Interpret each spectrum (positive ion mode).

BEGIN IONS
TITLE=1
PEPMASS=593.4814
95.0868 13
99.0816 7
109.1020 8 C8H13+
113.0947 8
121.1010 9 C9H13+
123.1152 8
133.1003 10
147.1161 17 C11H15+
148.1217 7
149.1315 11
151.1512 7
163.1131 9
163.1480 13 C12H19+
173.1325 8 C13H17+
191.1420 8
209.1521 8
223.1707 7
243.2116 9 C18H27+
261.2242 17
279.2314 100 C18H31O2+
280.2373 25
297.2446 9
END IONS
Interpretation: Tentative composition C36H65O6+. A better scan would help confirm this. Confidence 0.73. Elutes at 496 s.

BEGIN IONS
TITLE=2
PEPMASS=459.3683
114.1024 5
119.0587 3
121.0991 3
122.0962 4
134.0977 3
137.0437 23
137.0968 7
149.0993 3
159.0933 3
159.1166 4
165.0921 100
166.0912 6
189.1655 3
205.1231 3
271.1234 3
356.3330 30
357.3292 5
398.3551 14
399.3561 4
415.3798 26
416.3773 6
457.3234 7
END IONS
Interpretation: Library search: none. Formula: undetermined. Low-mass fragments fit 137.0968 C9H13O+, 114.1024 C5H12N3+. Elutes at 498 s.

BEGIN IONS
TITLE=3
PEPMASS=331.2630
91.0550 13 C7H7+
95.0865 3
107.0904 2
117.0692 9 C9H9+
119.0852 100 C9H11+
120.0898 5
121.0977 4
123.1179 3
151.0767 5
161.1329 3
187.1326 2
191.1083 4
200.0674 3
203.1820 3
212.2361 11
213.1758 2
213.2452 2
214.2528 4
217.1984 3
220.0588 3
247.1681 2
273.2613 5
END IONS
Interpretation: Ion C20H36NaO2+, likely [M+Na]+ of C20H36O2; structure open. Confidence 0.75. Elutes at 499 s.

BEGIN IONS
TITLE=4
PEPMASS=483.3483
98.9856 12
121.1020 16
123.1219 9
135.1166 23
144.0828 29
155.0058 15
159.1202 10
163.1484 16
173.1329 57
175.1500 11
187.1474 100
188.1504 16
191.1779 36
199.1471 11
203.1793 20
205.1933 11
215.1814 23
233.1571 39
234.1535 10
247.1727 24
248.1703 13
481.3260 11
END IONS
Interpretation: Tentative composition C31H47O4+. A better scan would help confirm this. Elutes at 500 s.

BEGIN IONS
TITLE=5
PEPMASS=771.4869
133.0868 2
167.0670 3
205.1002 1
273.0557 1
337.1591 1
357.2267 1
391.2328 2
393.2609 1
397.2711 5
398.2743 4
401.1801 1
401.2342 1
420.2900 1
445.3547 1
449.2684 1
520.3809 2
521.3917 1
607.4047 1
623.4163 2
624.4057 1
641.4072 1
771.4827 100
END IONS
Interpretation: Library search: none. Formula: undetermined. Low-mass fragments fit 133.0868 C6H13O3+. Often a marker: 133.0868 (polyethylene glycol unit); isomers are possible. Elutes at 503 s.

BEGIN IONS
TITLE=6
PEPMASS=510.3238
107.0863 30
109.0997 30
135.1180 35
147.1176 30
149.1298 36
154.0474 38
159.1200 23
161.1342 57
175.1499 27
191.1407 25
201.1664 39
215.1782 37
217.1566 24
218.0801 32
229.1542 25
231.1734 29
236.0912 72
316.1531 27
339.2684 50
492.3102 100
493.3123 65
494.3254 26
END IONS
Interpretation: Tentative composition C31H44NO5+. A better scan would help confirm this. Elutes at 506 s.

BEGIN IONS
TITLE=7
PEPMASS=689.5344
291.2313 3
351.2510 100 C19H36NaO4+
352.2552 19
353.2599 3
359.2567 5
361.2721 49
362.2751 10
363.2742 3
END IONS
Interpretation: Tentative composition C40H74NaO7+. Confidence 0.66. Elutes at 509 s.

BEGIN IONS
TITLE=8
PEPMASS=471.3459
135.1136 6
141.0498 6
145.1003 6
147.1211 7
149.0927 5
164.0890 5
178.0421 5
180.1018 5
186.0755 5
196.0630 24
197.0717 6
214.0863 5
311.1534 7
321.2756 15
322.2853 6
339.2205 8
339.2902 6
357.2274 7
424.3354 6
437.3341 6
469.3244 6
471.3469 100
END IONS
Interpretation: Tentative composition C28H48NaO4+. Another ion of the same compound would help confirm this. Elutes at 520 s.

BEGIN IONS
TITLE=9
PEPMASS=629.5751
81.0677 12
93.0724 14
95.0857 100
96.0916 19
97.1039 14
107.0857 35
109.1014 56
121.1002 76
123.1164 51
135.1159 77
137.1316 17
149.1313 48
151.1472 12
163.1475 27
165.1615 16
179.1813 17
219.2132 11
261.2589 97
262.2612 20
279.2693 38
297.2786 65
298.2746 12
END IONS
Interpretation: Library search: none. Formula: undetermined. Low-mass fragments fit 163.1475 C12H19+, 123.1164 C9H15+, 109.1014 C8H13+, 107.0857 C8H11+, 95.0857 C7H11+. Elutes at 525 s.

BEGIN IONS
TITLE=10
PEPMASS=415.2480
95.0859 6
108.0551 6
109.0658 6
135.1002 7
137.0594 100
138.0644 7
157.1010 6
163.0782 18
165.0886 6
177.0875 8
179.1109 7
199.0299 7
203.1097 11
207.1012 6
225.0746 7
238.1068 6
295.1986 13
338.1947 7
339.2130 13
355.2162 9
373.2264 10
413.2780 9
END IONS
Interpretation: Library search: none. Formula: undetermined. Low-mass fragments fit 157.1010 C12H13+, 108.0551 C5H6N3+, 95.0859 C7H11+. Elutes at 528 s.

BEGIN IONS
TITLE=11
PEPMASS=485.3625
113.0592 2 C6H9O2+
121.1049 1
150.0571 1
156.0731 1
161.1343 1
165.0865 1
175.1416 1
186.0632 2
186.1336 2
187.0731 1
197.1175 1
213.0949 2
258.0762 1
321.2761 38 C19H38NaO2+
322.2770 15
329.0682 1
366.2091 2
382.2151 1
445.2741 2
482.3530 1
483.3334 1
485.3587 100 C29H50NaO4+ (precursor)
END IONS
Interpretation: Ion C29H50NaO4+, likely [M+Na]+ of C29H50O4; structure open. Class: Prenol lipids. Another ion of the same compound would help confirm this. Confidence 0.88. Elutes at 532 s.

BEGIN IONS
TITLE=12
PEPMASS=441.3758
95.0844 35
107.0861 29 C8H11+
109.1013 52 C8H13+
119.0859 44 C9H11+
121.1000 53
123.1166 38 C9H15+
135.1180 64
145.1017 30 C11H13+
147.1165 42 C11H15+
149.1352 49
155.0105 47
161.1327 60 C12H17+
163.1483 71 C12H19+
165.0929 37
173.1330 48 C13H17+
175.1460 52
177.1636 44 C13H21+
189.1645 90 C14H21+
201.1652 30
203.1809 100
215.1785 52 C16H23+
229.1960 95 C17H25+
END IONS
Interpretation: Composition C30H49O2+; not identified further. Class: Prenol lipids. Confidence 1.00. Elutes at 537 s.

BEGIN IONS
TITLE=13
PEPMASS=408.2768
95.0860 8 C7H11+
107.0861 8 C8H11+
108.0448 11 C6H6NO+
109.0314 8
121.1054 8
134.0239 24 C7H4NO2+
136.0378 62
152.0345 100 C7H6NO3+
153.0394 7
154.0491 18 C7H8NO3+
157.1007 8 C12H13+
180.0284 10 C8H6NO4+
218.0779 11
219.2087 8
232.0954 11
246.1070 9
250.1069 13 C13H16NO4+
288.1558 8
339.2088 9
372.2496 14
390.2686 19
391.2632 10
END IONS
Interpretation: Ion C23H38NO5+, likely [M+H]+ of C23H37NO5; structure open. Confidence 0.71. Elutes at 552 s.

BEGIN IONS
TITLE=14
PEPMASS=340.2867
81.0734 8
95.0873 20
98.9765 8
105.0715 10
107.0847 11 C8H11+
109.0666 7
109.1023 24
121.1033 8
123.1182 10
133.1015 19 C10H13+
142.1589 26 C9H20N+
147.1176 10 C11H15+
149.1402 9
154.1234 16 C9H16NO+
161.1341 16
172.1358 19
263.2387 10 C18H31O+ (loss of C2H7NO2)
280.2639 87 C18H34NO+ (loss of C2H4O2)
281.2709 16
298.2748 100 C18H36NO2+ (loss of C2H2O)
299.2762 10
340.2836 27 C20H38NO3+ (precursor)
END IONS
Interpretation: Tentative composition C20H38NO3+. Confidence 0.68. Elutes at 553 s.

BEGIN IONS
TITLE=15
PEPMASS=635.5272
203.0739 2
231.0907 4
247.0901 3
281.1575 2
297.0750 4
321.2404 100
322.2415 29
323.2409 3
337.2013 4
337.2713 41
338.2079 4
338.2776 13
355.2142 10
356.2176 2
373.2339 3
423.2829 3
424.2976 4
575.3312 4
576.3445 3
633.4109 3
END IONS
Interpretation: Tentative composition C39H71O6+. A better scan would help confirm this. Elutes at 554 s.

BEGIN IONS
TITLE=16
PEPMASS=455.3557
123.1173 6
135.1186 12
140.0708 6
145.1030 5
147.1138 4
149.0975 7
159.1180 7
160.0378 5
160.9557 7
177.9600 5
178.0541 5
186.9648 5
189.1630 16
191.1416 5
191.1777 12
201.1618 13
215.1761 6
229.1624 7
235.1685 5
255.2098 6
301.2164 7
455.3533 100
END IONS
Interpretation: Composition C30H47O3+; not identified further. Elutes at 554 s.

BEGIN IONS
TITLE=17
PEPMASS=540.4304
95.0835 2
102.0921 9 C5H12NO+
123.1177 20 C9H15+
124.1204 2
184.0743 6
256.2636 4
283.2635 54 C18H35O2+
284.2662 8
300.2915 5 C18H38NO2+
311.2948 2
340.3221 100 C21H42NO2+
341.3265 33
366.3344 7
367.3304 2
422.3948 3
540.4235 17 C31H58NO6+ (precursor)
END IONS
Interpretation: Ion C31H58NO6+, likely [M+H]+ of C31H57NO6; structure open. Class: Fatty Acyls. Confidence 0.80. Elutes at 562 s.
Structure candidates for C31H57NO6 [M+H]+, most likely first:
- CCCCCCCCCCCCCCCC(=O)OCCN1C(C)(C)CC(OC(=O)CCC(=O)O)CC1(C)C (in silico) 23%
- something else 77%

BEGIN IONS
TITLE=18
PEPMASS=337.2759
79.0545 14 C6H7+
81.0688 27
91.0550 63 C7H7+
93.0701 56 C7H9+
95.0867 100
105.0705 63 C8H9+
107.0870 64
109.1015 67 C8H13+
110.1055 13
119.0860 40 C9H11+
121.1014 82 C9H13+
133.1009 68 C10H13+
135.1173 49 C10H15+
137.1309 11
147.1205 30
149.1329 28 C11H17+
161.1312 30
175.1493 24 C13H19+
189.1672 11
203.0353 33
217.1973 12
259.2488 17
END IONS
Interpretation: Composition C21H37O3+; not identified further. Confidence 0.99. Elutes at 565 s.

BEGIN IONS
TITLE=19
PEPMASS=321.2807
79.0539 10 C6H7+
81.0346 9
81.0695 22 C6H9+
87.0452 11
91.0553 49 C7H7+
93.0710 33
95.0501 15 C6H7O+
95.0861 100 C7H11+
105.0710 57 C8H9+
107.0860 44 C8H11+
109.1015 44 C8H13+
113.0593 27 C6H9O2+
117.0700 13 C9H9+
119.0863 35 C9H11+
121.1018 33 C9H13+
123.1178 10 C9H15+
131.0860 30 C10H11+
133.1013 33 C10H13+
135.1179 26 C10H15+
145.1013 25 C11H13+
147.1177 25 C11H15+
321.2804 23 C21H37O2+ (precursor)
END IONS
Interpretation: Ion C21H37O2+, likely [M+H]+ of C21H36O2; structure open. Confidence 0.90. Elutes at 567 s.
Structure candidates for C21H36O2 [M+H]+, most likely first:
- pregnanediol, CC(O)C1CCC2C3CCC4CC(O)CCC4(C)C3CCC12C 12%
- bolasterone m, CC1CC2CC(O)CCC2(C)C2CCC3(C)C(CCC3(C)O)C12 6%
- CC12CCCC(CO)C1CCC1C2CCC2(C)C1CCC2(C)O 4%
- something else 78%

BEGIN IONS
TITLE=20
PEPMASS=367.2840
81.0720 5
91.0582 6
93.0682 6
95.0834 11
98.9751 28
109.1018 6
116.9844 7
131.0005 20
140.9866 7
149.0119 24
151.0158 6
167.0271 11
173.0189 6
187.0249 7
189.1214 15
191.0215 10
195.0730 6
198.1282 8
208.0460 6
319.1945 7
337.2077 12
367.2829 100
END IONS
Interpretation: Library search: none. Formula: undetermined. Low-mass fragments fit 109.1018 C8H13+. Elutes at 571 s.

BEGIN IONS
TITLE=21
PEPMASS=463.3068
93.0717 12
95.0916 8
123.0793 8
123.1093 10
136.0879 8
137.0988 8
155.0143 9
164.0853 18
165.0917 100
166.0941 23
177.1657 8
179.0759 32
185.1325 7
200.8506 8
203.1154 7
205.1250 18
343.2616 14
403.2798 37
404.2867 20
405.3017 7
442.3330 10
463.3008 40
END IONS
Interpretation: Tentative composition C27H43O6+. Much of the strong signal is not assigned to this ion. Elutes at 572 s.

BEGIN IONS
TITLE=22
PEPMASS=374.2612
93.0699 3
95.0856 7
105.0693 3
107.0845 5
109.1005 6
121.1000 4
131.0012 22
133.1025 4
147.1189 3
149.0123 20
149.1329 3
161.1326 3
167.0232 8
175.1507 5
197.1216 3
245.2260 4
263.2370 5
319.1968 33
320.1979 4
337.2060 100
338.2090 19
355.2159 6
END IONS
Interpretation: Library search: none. Formula: undetermined. Low-mass fragments fit 109.1005 C8H13+, 95.0856 C7H11+. Elutes at 582 s.

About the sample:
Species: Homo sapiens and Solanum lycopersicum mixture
Mass spectrometer: maXis
Study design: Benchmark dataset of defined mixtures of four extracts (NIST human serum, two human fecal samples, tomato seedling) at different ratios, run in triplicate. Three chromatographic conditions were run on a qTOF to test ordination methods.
Extract: 70/30 methanol/water, SPE Oasis HLB
Material: mixture of human serum (NIST SRM 1950), human fecal extracts and tomato seedling extract
Serum percent: 0
Study: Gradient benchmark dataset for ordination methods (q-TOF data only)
